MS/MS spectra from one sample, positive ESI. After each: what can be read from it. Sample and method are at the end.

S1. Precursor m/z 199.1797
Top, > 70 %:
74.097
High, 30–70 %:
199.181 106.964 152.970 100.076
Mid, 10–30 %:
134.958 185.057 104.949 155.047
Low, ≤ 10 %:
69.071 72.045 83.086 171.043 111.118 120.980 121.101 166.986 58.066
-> Best ion formula, uncertain: C11H23N2O+. This scan alone may not settle the call. The spectrum may be mixed. Retention time: 19.0 min. CE 30.

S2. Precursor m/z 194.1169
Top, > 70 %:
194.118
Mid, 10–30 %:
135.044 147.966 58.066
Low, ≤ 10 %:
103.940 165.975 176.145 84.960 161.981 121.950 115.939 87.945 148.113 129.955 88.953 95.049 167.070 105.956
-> Ion formula C11H16NO2+; adduct and structure open. This scan alone may not settle the call. Retention time: 19.0 min. CE 30.

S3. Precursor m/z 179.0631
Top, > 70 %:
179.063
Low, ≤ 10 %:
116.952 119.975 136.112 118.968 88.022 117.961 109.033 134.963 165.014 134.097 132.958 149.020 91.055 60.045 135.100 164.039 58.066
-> Fragments with one fitting formula: 91.055 C7H7+. Possible markers: 91.055 (benzyl or tropylium). Retention time: 19.1 min. CE 30.

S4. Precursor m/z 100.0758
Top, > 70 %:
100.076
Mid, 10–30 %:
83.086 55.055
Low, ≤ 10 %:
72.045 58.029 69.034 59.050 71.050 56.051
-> Best ion formula, uncertain: C5H10NO+. Estimated probability 0.85. Retention time: 19.1 min. CE 30.
Annotated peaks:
- m/z 100.076 C5H10NO+ (precursor)
- m/z 72.045 C3H6NO+
- m/z 71.050 C4H7O+
- m/z 69.034 C4H5O+
- m/z 59.050 C3H7O+
- m/z 58.029 C2H4NO+
- m/z 56.051 C3H6N+
- m/z 55.055 C4H7+

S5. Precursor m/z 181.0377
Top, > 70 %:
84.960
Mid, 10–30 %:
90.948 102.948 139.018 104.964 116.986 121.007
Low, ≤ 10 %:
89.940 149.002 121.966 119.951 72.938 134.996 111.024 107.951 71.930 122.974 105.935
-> Likely inorganic or metal-containing ion. Estimated probability 0.80. Retention time: 19.1 min. CE 30.

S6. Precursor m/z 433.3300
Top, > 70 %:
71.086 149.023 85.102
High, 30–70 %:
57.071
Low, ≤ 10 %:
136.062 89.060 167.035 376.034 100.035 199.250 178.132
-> Likely formula C27H44O4 ([M+H]+, ion C27H45O4+). Class: Benzene and substituted derivatives. Estimated probability 0.92. Retention time: 19.1 min. CE 30.
Annotated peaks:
- m/z 167.035 C8H7O4+
- m/z 149.023 C8H5O3+
- m/z 85.102 C6H13+
- m/z 71.086 C5H11+
- m/z 57.071 C4H9+
Chance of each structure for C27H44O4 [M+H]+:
- CC(C)CCCCCCCOC(=O)c1ccccc1C(=O)OCCCCCCC(C)C, p=0.14
- 2-O-decyl 1-O-nonyl benzene-1,2-dicarboxylate, CCCCCCCCCCOC(=O)c1ccccc1C(=O)OCCCCCCCCC, p=0.09
- none of these, p=0.77

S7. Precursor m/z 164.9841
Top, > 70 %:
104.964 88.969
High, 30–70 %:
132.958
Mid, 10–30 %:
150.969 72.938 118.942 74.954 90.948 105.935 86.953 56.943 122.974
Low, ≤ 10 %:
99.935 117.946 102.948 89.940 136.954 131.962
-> Likely inorganic or metal-containing ion. Estimated probability 0.80. Retention time: 19.1 min. CE 30.

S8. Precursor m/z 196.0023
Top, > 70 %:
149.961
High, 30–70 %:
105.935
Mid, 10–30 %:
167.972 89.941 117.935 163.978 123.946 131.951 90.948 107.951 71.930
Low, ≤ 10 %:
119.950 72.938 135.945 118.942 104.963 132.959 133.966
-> Likely inorganic or metal-containing ion. Estimated probability 0.80. Retention time: 19.1 min. CE 30.

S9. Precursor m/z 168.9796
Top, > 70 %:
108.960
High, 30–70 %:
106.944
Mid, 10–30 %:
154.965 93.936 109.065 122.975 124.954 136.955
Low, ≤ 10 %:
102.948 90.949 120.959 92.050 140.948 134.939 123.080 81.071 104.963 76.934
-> Likely inorganic or metal-containing ion. Estimated probability 0.80. Retention time: 19.1 min. CE 30.

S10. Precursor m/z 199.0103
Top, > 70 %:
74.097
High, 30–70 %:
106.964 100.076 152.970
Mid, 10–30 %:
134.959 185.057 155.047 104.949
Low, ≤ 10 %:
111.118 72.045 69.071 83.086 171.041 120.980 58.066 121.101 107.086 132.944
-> Reads as nickel adduct ion (NiC4H13O5+). Estimated probability 0.66. Retention time: 19.1 min. CE 30.

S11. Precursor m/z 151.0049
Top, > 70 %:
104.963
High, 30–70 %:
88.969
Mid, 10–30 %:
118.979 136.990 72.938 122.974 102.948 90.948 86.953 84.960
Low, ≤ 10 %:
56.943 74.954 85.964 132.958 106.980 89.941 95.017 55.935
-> Likely inorganic or metal-containing ion. Estimated probability 0.80. Retention time: 19.1 min. CE 30.

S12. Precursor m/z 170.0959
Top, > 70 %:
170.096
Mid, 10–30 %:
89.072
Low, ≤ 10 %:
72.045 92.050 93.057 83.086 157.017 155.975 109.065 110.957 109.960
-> Ion formula C12H12N+; adduct and structure open. Retention time: 19.1 min. CE 30.

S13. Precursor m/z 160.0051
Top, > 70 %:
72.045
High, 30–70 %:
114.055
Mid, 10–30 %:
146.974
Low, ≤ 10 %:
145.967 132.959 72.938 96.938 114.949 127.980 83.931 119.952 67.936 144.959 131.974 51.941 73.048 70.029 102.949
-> Likely inorganic or metal-containing ion. Estimated probability 0.80. Retention time: 19.1 min. CE 30.

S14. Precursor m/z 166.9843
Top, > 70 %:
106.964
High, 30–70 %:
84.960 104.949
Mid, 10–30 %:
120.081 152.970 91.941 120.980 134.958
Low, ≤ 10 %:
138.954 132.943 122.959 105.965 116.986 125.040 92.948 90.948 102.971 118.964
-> Likely inorganic or metal-containing ion. Estimated probability 0.80. Retention time: 19.1 min. CE 30.

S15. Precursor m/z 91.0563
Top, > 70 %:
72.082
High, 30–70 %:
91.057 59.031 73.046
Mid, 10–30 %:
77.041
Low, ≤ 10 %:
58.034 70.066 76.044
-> Neutral losses: H2O to 73.046, CH4O to 59.031. Retention time: 19.1 min. CE 30.

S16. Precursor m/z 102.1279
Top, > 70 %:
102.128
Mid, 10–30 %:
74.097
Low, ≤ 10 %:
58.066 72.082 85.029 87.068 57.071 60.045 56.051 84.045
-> Likely Triethylamine, CCN(CC)CC (C6H15N, [M+H]+). Class: Organonitrogen compounds. Estimated probability 0.76. Retention time: 19.1 min. CE 30.
Annotated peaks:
- m/z 102.128 C6H16N+ (precursor)
- m/z 74.097 C4H12N+
- m/z 72.082 C4H10N+
- m/z 58.066 C3H8N+
- m/z 57.071 C4H9+
Chance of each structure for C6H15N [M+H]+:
- Triethylamine, CCN(CC)CC, p=0.76
- none of these, p=0.24

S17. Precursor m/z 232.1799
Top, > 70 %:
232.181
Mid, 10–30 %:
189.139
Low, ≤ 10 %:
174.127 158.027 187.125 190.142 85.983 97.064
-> Best ion formula, uncertain: C14H22N3+. This spectrum alone may not be enough to confirm it. Estimated probability 0.61. Retention time: 19.1 min. CE 30.
Annotated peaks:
- m/z 232.181 C14H22N3+ (precursor)
- m/z 189.139 C12H17N2+

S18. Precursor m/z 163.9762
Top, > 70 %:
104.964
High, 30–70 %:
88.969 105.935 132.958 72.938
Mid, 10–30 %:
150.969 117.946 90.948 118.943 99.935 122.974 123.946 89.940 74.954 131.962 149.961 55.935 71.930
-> Likely inorganic or metal-containing ion. Estimated probability 0.80. Retention time: 19.1 min. CE 30.

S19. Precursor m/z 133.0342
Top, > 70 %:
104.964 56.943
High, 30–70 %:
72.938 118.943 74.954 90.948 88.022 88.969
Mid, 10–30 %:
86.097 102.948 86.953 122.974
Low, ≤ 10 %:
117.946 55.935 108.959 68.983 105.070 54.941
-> Likely inorganic or metal-containing ion. Estimated probability 0.80. Retention time: 19.1 min. CE 30.

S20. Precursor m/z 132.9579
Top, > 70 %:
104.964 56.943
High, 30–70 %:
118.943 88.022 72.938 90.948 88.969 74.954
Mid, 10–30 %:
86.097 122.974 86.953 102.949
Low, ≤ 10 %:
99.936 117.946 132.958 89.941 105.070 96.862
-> Likely inorganic or metal-containing ion. Estimated probability 0.80. Retention time: 19.1 min. CE 30.

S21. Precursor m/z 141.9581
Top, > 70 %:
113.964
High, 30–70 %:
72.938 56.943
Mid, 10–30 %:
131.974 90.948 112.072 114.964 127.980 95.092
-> Likely inorganic or metal-containing ion. Estimated probability 0.80. Retention time: 19.1 min. CE 30.

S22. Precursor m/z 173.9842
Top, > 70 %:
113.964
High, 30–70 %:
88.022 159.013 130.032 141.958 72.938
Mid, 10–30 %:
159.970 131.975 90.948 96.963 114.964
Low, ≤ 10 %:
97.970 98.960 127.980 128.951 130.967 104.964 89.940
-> Likely inorganic or metal-containing ion. Estimated probability 0.80. Retention time: 19.1 min. CE 30.

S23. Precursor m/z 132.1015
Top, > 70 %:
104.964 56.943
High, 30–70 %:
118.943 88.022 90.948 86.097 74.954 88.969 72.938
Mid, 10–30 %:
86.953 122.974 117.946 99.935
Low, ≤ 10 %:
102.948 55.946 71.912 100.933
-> Ion formula C6H14NO2+; adduct and structure open. Some main peaks are unassigned, so the spectrum may be mixed. Retention time: 19.1 min. CE 30.

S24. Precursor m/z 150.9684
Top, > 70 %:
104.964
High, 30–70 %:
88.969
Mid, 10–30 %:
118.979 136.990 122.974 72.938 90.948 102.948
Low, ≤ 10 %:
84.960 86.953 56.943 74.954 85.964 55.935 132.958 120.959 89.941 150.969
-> Likely inorganic or metal-containing ion. Estimated probability 0.80. Retention time: 19.1 min. CE 30.

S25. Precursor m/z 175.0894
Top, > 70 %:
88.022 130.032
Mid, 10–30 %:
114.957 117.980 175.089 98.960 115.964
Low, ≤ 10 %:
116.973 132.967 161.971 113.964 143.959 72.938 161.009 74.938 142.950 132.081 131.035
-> Likely formula C7H14N2OS ([M+H]+, ion C7H15N2OS+). Estimated probability 0.88. Retention time: 19.2 min. CE 30.
Annotated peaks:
- m/z 175.089 C7H15N2OS+ (precursor)
- m/z 130.032 C5H8NOS+
- m/z 88.022 C3H6NS+
Chance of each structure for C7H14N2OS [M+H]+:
- N,N-dimethylmorpholine-4-carbothioamide, CN(C)C(=S)N1CCOCC1, p=0.35
- none of these, p=0.65

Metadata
Species: Homo sapiens
Acquired on: Agilent 6545 QTOF
Extract: 80% methanol
Material: breast cancer cells
Genotype: KDM2B knockdown (shKDM2B)
Strain: MDA-MB-231
Sample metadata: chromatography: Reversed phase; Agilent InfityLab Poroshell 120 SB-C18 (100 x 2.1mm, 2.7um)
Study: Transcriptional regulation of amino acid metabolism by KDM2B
